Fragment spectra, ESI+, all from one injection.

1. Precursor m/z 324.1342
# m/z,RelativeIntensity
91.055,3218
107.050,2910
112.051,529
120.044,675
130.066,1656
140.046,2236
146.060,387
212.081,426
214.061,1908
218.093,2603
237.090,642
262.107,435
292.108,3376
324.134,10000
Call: Ion formula probably C18H18N3O3+. A better scan would help confirm this. Estimated probability 0.89. Retention 142 s.
Peak assignments: 324.134 C18H18N3O3+ (precursor) | 237.090 C14H11N3O+• | 218.093 C11H12N3O2+ | 214.061 C11H8N3O2+ | 146.060 C9H8NO+ | 140.046 C5H6N3O2+ | 130.066 C9H8N+ | 120.044 C7H6NO+ | 112.051 C4H6N3O+ | 107.050 C7H7O+ | 91.055 C7H7+

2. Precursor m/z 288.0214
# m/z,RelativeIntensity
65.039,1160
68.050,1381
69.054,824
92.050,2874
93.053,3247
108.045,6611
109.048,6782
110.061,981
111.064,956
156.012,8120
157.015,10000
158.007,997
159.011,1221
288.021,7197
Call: The ion is C10H11ClN3O3S+. Estimated probability 0.94. Retention 142 s.
Peak assignments: 288.021 C10H11ClN3O3S+ (precursor) | 159.011 C4H5N3O2S+• | 156.012 C6H6NO2S+ | 110.061 C6H8NO+ | 108.045 C6H6NO+ | 92.050 C6H6N+ | 68.050 C4H6N+ | 65.039 C5H5+

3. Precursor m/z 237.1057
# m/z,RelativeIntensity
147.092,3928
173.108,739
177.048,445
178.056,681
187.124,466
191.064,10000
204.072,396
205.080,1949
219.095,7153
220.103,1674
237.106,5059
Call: Ion formula probably C12H17N2OS+. Another ion of the same compound would help confirm this. Estimated probability 0.51. Retention 143 s.
Peak assignments: 237.106 C12H17N2OS+ (precursor) | 220.103 C12H16N2S+• | 219.095 C12H15N2S+ (H2O lost) | 205.080 C11H13N2S+ (CH4O lost) | 191.064 C10H11N2S+ (C2H6O lost) | 187.124 C12H15N2+ (H2OS lost) | 177.048 C9H9N2S+ (C3H8O lost) | 173.108 C11H13N2+ (CH4OS lost) | 147.092 C9H11N2+ (C3H6OS lost)

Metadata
Species: Mus musculus
MS platform: Q Exactive Plus
Sample metadata: method: C8 reverse phase, positive polarity, ddMS2, Q Exactive Plus; material: lung tissue; treatment: uninfected control; latitude and longitude as deposited: 35.19 N, 97.44 W; extract: methanol-water then dichloromethane-methanol; health: healthy
Project: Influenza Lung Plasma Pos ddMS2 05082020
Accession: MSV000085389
